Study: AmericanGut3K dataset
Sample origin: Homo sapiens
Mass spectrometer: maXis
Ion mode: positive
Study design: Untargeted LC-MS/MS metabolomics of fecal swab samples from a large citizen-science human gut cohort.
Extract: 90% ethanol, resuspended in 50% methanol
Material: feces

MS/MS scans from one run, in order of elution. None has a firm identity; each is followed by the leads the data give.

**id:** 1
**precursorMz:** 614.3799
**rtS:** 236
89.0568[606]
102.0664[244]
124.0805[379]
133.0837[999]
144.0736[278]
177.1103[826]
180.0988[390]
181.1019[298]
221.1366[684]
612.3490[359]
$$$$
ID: Ion formula probably C32H57NO8P+. A better scan would help confirm this.

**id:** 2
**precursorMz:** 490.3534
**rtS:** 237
89.0581[112]
102.0684[122]
124.0828[116]
133.0853[292]
166.0912[68]
199.1247[70]
472.3405[999] <C29H46NO4+ loss of H2O>
473.3454[410]
488.2702[89]
490.3529[163] <precursor>
$$$$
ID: Ion formula probably C29H48NO5+. Estimated probability 0.63.

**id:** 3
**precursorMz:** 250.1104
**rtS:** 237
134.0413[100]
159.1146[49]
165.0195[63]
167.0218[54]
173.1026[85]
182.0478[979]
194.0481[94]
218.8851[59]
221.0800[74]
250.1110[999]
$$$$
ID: Ion formula probably C11H16N5S+. A better scan would help confirm this.

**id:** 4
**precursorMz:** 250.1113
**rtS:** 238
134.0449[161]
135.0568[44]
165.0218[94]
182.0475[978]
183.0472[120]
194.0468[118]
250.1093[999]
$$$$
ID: Neutral losses: C5H8 to 182.0475. Tentative formulas, best first: C10H20NO4S+ (score 0.17, explains 53%). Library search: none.

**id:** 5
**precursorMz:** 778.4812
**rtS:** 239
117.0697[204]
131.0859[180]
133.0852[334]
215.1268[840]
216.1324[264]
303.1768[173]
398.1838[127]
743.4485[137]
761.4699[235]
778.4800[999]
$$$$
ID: The ion is C35H72NO17+. A better scan would help confirm this.

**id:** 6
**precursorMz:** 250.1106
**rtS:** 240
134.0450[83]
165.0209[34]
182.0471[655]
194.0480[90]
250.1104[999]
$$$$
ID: Ion formula probably C11H16N5S+. A better scan would help confirm this.

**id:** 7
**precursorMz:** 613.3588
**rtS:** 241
180.1006[999] <C10H14NO2+>
181.1052[66]
305.1856[482] <C17H25N2O3+>
306.1877[113]
613.3582[258] <precursor>
$$$$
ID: Ion formula probably C33H49N4O7+. Estimated probability 0.70.

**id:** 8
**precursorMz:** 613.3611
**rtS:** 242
180.1006[999] <C10H14NO2+>
181.1037[157]
305.1844[706] <C17H25N2O3+>
306.1826[130]
611.3367[45]
613.3585[270] <precursor>
$$$$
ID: Ion formula probably C33H49N4O7+. Likely class: Tetrapyrroles and derivatives. Estimated probability 0.70.

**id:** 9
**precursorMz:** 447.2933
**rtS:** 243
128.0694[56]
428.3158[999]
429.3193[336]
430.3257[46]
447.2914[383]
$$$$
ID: Ion formula probably C21H44NaO8+. This ion alone may not settle the call. Some main peaks are unassigned, so the spectrum may be mixed.

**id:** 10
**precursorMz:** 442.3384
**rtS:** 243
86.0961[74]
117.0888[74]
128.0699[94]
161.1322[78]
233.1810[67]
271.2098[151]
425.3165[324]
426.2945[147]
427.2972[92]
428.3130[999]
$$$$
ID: Ion formula probably C21H48NO8+. A better scan would help confirm this. Some main peaks are unassigned, so the spectrum may be mixed.

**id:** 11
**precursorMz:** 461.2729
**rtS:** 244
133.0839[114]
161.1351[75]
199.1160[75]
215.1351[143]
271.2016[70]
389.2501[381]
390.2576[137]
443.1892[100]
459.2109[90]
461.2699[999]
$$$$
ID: Ion formula probably C21H42NaO9+. This ion alone may not settle the call.

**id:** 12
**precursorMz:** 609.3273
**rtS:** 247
180.1005[999]
287.1348[81] <C11H19N4O5+>
301.1541[394] <C17H21N2O3+>
302.1570[82]
305.1484[301] <C16H21N2O4+>
305.1819[226] <C12H25N4O5+>
464.2115[86]
589.2995[146]
607.3131[171]
609.3307[123] <precursor>
$$$$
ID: Ion C33H45N4O7+, likely [M+H]+ of C33H44N4O7; structure open. Likely class: Tetrapyrroles and derivatives. A better scan would help confirm this. Estimated probability 0.78.
Structure candidates for C33H44N4O7 [M+H]+, most likely first: 22% CCC1=C(C)C(Cc2[nH]c(Cc3[nH]c(CC4NC(=O)C(C)=C4CCO)c(C)c3CCC(=O)O)c(CCC(=O)O)c2C)NC1=O; 3% CC=C1C(=O)NC(Cc2[nH]c(Cc3[nH]c(=CC4NC(=O)C(C)C4CC)c(=CO)c3CCC(=O)O)c(CCC(=O)O)c2C)C1C; 3% CCC1C(=O)NC(Cc2[nH]c(Cc3[nH]c(C=C4NC(=O)C(C)C4CC)c(C)c3CCC(=O)O)c(CCC(=O)O)c2C)C1=CO; 72% none of these

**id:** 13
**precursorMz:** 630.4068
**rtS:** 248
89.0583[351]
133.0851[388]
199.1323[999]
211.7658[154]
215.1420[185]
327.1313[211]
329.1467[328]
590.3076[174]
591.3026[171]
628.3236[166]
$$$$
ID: Ion formula probably C29H60NO13+. A better scan would help confirm this.

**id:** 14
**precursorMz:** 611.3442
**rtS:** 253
150.0900[227] <C7H10N4+•>
168.1005[430]
180.1008[223] <C10H14NO2+>
275.1756[178] <C16H23N2O2+>
293.1852[902] <C16H25N2O3+>
305.1494[256] <C16H21N2O4+>
305.1852[111] <C17H25N2O3+>
590.3076[167]
609.3283[111]
611.3412[999] <precursor>
$$$$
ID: Ion C33H47N4O7+, likely [M+H]+ of C33H46N4O7; structure open. Likely class: Tetrapyrroles and derivatives. A better scan would help confirm this. Estimated probability 0.79.

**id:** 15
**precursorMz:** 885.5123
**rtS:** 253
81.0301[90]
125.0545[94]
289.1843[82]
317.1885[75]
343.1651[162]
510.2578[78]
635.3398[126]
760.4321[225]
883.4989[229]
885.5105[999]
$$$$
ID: No confident formula. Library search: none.
